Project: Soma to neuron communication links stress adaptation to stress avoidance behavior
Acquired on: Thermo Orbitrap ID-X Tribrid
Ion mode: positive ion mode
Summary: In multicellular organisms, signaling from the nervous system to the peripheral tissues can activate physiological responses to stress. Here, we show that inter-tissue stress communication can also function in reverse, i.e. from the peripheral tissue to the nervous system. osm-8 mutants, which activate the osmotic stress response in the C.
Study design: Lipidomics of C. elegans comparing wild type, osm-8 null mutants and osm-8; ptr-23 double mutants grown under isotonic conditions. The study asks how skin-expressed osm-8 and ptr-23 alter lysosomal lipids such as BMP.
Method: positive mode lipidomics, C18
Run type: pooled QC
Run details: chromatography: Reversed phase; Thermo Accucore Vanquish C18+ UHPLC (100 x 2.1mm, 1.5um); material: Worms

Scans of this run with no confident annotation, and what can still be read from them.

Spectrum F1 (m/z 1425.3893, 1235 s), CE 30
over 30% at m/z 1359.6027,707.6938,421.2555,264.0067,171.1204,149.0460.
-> Likely siloxane background ion. This scan alone may not settle the call.

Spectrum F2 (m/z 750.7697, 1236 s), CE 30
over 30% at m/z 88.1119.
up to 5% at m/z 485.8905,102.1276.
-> Low-mass fragments fit 88.1119 C5H14N+. Candidate ion formulas, none certain: C49H100NO3+ (score 0.72, explains 68%). The spectrum may be mixed.

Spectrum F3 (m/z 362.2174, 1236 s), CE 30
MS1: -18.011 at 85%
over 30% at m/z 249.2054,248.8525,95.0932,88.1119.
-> Ion formula probably C17H32NO7+. This scan alone may not settle the call.
Assigned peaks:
- 249.2054: C13H29O4+ (loss of C4H3NO3)
- 88.1119: C5H14N+

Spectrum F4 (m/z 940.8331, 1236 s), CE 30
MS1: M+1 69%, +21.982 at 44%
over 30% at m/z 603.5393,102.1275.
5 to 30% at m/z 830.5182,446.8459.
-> Ion formula probably C60H110NO6+. Class: Glycerolipids.

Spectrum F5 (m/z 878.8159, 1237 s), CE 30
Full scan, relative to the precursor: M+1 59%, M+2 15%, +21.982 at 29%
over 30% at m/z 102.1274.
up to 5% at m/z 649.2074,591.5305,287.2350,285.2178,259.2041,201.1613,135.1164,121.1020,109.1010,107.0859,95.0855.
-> Ion formula probably C55H108NO6+.

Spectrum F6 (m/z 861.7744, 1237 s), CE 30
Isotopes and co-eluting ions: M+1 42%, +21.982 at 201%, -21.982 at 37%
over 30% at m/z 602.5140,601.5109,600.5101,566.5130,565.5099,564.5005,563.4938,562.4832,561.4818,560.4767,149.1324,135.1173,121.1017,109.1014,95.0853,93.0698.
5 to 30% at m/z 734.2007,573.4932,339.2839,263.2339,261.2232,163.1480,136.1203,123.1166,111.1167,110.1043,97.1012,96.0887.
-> Ion formula probably C54H102NO6+. What was isolated is the M+1 isotope of that ion.

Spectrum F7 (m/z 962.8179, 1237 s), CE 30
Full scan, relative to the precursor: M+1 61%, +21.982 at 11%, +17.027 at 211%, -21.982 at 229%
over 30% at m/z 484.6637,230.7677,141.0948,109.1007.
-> Ion formula probably C62H108NO6+.

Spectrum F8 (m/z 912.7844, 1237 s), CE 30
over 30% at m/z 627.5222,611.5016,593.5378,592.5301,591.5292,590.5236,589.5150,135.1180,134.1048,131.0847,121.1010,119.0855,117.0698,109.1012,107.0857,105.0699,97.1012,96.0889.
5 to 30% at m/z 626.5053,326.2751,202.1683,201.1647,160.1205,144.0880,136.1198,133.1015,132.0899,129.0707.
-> Low-mass fragments fit 121.1010 C9H13+, 119.0855 C9H11+, 117.0698 C9H9+, 109.1012 C8H13+, 107.0857 C8H11+, 105.0699 C8H9+, 97.1012 C7H13+. The spectrum may be mixed.

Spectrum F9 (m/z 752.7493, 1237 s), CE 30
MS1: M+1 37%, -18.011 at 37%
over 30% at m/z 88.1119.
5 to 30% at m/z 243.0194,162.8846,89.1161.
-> Ion formula probably C48H98NO4+. This scan alone may not settle the call.

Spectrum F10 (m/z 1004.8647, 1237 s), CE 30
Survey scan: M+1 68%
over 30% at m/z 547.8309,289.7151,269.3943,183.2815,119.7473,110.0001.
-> Ion formula probably C65H114NO6+. This scan alone may not settle the call. Much of the strong signal is not assigned to this ion.

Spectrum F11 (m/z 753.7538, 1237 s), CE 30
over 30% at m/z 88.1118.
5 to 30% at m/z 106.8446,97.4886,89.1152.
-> Ion formula probably C48H98NO4+. What was isolated is the M+1 isotope of that ion.

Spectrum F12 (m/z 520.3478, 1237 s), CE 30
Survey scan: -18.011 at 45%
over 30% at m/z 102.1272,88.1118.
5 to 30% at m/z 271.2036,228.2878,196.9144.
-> Low-mass fragments fit 102.1272 C6H16N+, 88.1118 C5H14N+.

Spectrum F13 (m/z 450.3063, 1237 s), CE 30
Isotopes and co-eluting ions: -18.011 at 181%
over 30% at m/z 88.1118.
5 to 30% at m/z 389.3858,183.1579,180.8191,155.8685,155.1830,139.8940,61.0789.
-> Ion formula probably C22H44NO8+. This ion alone may not settle the call. Much of the strong signal is not assigned to this ion.

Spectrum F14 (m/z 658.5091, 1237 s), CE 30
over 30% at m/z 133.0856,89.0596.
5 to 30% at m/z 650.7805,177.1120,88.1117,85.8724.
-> Ion C33H72NO11+, likely [M+NH4]+ of C33H68O11; structure open. Class: Organooxygen compounds.
Assigned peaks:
- 177.1120: C8H17O4+
- 133.0856: C6H13O3+
- 89.0596: C4H9O2+
Structure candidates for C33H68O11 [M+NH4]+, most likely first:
- C13-Alcohol-10-ethoxylate, CCCCCCCCCCCCCOCCOCCOCCOCCOCCOCCOCCOCCOCCOCCO: 0.23
- CCCCCCCCCCCC(C)OCCOCCOCCOCCOCCOCCOCCOCCOCCOCCO: 0.20
- CC(C)CCCCCCCCCCOCCOCCOCCOCCOCCOCCOCCOCCOCCOCCO: 0.05
- not listed: 0.52

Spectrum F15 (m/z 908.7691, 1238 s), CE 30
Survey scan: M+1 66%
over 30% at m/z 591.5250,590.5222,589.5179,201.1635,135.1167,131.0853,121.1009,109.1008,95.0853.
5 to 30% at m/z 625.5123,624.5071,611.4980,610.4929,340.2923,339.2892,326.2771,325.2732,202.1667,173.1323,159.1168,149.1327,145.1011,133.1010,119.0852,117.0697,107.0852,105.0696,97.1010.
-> Ion formula C58H102NO6+; adduct and structure open.
Assigned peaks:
- 610.4929: C40H66O4+•
- 589.5179: C38H69O4+
- 339.2892: C21H39O3+
- 325.2732: C20H37O3+
- 201.1635: C15H21+
- 173.1323: C13H17+
- 159.1168: C12H15+
- 149.1327: C11H17+
- 145.1011: C11H13+
- 135.1167: C10H15+
- 133.1010: C10H13+
- 131.0853: C10H11+
- 121.1009: C9H13+
- 119.0852: C9H11+
- 117.0697: C9H9+
- 109.1008: C8H13+
- 107.0852: C8H11+
- 105.0696: C8H9+
- 97.1010: C7H13+
- 95.0853: C7H11+

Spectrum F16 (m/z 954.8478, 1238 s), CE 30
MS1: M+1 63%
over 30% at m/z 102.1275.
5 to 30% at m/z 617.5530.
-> Ion formula probably C61H112NO6+. This scan alone may not settle the call.

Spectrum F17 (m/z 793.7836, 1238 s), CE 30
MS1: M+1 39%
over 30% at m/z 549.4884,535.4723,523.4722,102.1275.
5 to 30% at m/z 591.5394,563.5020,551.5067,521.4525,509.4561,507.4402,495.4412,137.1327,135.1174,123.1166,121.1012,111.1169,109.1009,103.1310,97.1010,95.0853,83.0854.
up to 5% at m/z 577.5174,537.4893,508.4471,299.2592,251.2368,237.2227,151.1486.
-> Ion formula probably C51H102NO4+. What was isolated is the M+1 isotope of that ion.

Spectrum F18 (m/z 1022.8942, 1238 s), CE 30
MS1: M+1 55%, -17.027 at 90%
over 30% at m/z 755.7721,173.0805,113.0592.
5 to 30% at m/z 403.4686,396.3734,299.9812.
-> Low-mass fragments fit 173.0805 C8H13O4+, 113.0592 C6H9O2+.

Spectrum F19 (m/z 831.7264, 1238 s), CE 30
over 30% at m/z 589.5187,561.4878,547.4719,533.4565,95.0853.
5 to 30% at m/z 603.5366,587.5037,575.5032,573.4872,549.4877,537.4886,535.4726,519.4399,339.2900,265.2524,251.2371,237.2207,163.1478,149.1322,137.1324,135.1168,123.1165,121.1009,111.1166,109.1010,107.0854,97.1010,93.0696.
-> Ion formula probably C52H96NO6+.
